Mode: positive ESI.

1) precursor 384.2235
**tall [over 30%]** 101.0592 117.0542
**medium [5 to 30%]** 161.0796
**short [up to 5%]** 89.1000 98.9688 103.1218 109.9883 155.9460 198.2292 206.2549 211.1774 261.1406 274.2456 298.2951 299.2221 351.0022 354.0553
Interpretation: Small ions: 117.0542 C5H9O3+, 101.0592 C5H9O2+. Ranked ion formulas (unconfirmed): C16H34NO9+, score 0.14. Elutes at 5.2 min.

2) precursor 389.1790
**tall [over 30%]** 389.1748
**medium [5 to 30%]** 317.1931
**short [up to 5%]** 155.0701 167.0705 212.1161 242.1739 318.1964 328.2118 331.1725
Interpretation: C16H30NaO9+; most likely C16H30O9 as [M+Na]+. No structure assigned. This ion alone may not settle the call. (p = 0.82). Elutes at 5.2 min.
Fragment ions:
- m/z 389.1748 C16H30NaO9+ precursor
- m/z 317.1931 C14H30NaO6+ (C2O3 lost)
- m/z 167.0705 C9H11O3+
- m/z 155.0701 C8H11O3+

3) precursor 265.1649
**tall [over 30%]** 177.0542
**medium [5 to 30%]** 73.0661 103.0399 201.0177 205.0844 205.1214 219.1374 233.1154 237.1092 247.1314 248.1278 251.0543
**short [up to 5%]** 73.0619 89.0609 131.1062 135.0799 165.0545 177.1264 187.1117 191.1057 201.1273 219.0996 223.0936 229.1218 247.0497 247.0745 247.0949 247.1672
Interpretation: The ion is C12H25O6+. A better scan would help confirm this. Elutes at 5.3 min.

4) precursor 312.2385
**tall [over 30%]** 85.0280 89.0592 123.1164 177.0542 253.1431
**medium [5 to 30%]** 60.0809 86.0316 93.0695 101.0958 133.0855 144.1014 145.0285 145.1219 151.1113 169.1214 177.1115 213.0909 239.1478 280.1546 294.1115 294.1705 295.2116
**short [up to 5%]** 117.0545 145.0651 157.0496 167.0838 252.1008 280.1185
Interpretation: The ion is C14H34NO6+. Likely class: Organooxygen compounds. A better scan would help confirm this. (p = 0.98). Elutes at 5.3 min.
Fragment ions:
- m/z 239.1478 C10H23O6+ (C4H11N lost)
- m/z 169.1214 C10H17O2+
- m/z 151.1113 C10H15O+
- m/z 145.1219 C8H17O2+
- m/z 133.0855 C6H13O3+
- m/z 123.1164 C9H15+
- m/z 117.0545 C5H9O3+
- m/z 101.0958 C6H13O+
- m/z 93.0695 C7H9+
- m/z 89.0592 C4H9O2+
- m/z 85.0280 C4H5O2+

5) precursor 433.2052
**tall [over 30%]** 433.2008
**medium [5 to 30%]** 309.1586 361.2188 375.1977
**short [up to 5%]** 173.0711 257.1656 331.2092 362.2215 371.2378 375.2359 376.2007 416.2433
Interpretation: Tentative composition C18H34NaO10+. This ion alone may not settle the call. Elutes at 5.4 min.

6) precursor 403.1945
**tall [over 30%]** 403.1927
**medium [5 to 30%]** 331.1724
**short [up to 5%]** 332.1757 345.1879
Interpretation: C17H32NaO9+; most likely C17H32O9 as [M+Na]+. No structure assigned. Likely class: Carboxylic acids and derivatives. (p = 0.83). Elutes at 5.4 min.
Fragment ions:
- m/z 403.1927 C17H32NaO9+ precursor
- m/z 345.1879 C15H30NaO7+ (C2H2O2 lost)
- m/z 331.1724 C14H28NaO7+ (C3H4O2 lost)
Ranked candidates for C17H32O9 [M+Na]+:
- 0.21 C=CCOCCOCCOCCOCCOCCOCCOCC(=O)O
- 0.13 C=COCCOCCOCCOCCOCCOCCOCCC(=O)O
- 0.04 C=CC(=O)OCCOCCOCCOCCOCCOCCOCCO
- 0.62 other

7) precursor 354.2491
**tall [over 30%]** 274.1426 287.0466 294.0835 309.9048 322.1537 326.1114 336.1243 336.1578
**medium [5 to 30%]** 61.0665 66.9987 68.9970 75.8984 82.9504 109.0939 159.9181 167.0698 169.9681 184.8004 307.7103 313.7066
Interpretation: Tentative composition C16H36NO7+. A better scan would help confirm this. Elutes at 5.4 min.

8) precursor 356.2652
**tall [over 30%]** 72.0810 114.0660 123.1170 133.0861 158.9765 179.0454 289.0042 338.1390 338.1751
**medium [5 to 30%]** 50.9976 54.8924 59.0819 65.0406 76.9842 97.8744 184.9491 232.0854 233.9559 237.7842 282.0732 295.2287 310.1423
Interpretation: The ion is C16H38NO7+. A better scan would help confirm this. Elutes at 5.5 min.

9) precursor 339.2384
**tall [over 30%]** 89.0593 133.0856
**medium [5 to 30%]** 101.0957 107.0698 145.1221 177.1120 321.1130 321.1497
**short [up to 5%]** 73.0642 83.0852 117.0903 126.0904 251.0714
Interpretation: [M+H]+ of C16H34O7; best candidate, uncertain: CCCCOCCOCCOCCOCCOCCOCCO. Likely class: Organooxygen compounds. (p = 0.64). Elutes at 5.5 min.
Fragment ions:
- m/z 177.1120 C8H17O4+
- m/z 145.1221 C8H17O2+
- m/z 133.0856 C6H13O3+
- m/z 117.0903 C6H13O2+
- m/z 107.0698 C4H11O3+
- m/z 101.0957 C6H13O+
- m/z 89.0593 C4H9O2+
- m/z 83.0852 C6H11+
Ranked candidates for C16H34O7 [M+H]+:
- 0.64 CCCCOCCOCCOCCOCCOCCOCCO
- 0.04 CCC(C)C(O)COCCOCCOCCOCCOCCO
- 0.32 other

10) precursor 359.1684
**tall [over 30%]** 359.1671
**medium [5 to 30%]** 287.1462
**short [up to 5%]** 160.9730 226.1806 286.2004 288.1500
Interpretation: Tentative composition C15H28NaO8+. (p = 0.59). Elutes at 5.6 min.
Fragment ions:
- m/z 359.1671 C15H28NaO8+ precursor
- m/z 287.1462 C12H24NaO6+ (C3H4O2 lost)

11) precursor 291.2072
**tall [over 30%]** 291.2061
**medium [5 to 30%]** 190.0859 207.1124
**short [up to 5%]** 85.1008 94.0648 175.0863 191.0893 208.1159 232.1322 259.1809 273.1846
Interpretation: C17H27N2O2+; most likely C17H26N2O2 as [M+H]+. No structure assigned. (p = 0.88). Elutes at 5.6 min.
Fragment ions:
- m/z 291.2061 C17H27N2O2+ precursor
- m/z 232.1322 C14H18NO2+ (C3H9N lost)
- m/z 207.1124 C11H15N2O2+ (C6H12 lost)
- m/z 190.0859 C11H12NO2+
- m/z 175.0863 C10H11N2O+
- m/z 94.0648 C6H8N+
- m/z 85.1008 C6H13+

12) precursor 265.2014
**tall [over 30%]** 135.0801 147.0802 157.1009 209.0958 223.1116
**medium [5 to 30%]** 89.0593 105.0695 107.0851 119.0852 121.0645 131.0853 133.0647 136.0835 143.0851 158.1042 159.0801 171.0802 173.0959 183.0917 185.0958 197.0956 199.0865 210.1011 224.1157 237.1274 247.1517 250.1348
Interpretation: The ion is C13H29O5+. A better scan would help confirm this. Elutes at 5.7 min.

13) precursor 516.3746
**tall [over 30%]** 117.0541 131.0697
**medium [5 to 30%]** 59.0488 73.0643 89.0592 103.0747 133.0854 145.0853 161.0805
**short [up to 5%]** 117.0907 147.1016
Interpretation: C24H54NO10+; most likely C24H50O10 as [M+NH4]+. No structure assigned. Likely class: Organooxygen compounds. (p = 0.86). Elutes at 6.0 min.
Fragment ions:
- m/z 161.0805 C7H13O4+
- m/z 145.0853 C7H13O3+
- m/z 133.0854 C6H13O3+
- m/z 131.0697 C6H11O3+
- m/z 117.0541 C5H9O3+
- m/z 103.0747 C5H11O2+
- m/z 89.0592 C4H9O2+
- m/z 73.0643 C4H9O+
- m/z 59.0488 C3H7O+

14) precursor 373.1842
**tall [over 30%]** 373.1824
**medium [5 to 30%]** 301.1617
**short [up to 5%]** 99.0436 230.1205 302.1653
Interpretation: Small ions: 99.0436 C5H7O2+. Ranked ion formulas (unconfirmed): C22H29O3S+, score 0.09. Elutes at 6.2 min.

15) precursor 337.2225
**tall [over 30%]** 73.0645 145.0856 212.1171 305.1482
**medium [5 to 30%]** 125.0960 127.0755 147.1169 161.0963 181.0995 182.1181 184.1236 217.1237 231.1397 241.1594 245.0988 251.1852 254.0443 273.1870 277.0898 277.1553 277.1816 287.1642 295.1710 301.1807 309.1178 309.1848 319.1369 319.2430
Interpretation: Tentative composition C16H33O7+. Elutes at 6.2 min.

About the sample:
Source given for the study: environmental samples
Instrument: LTQ Orbitrap Elite
Material: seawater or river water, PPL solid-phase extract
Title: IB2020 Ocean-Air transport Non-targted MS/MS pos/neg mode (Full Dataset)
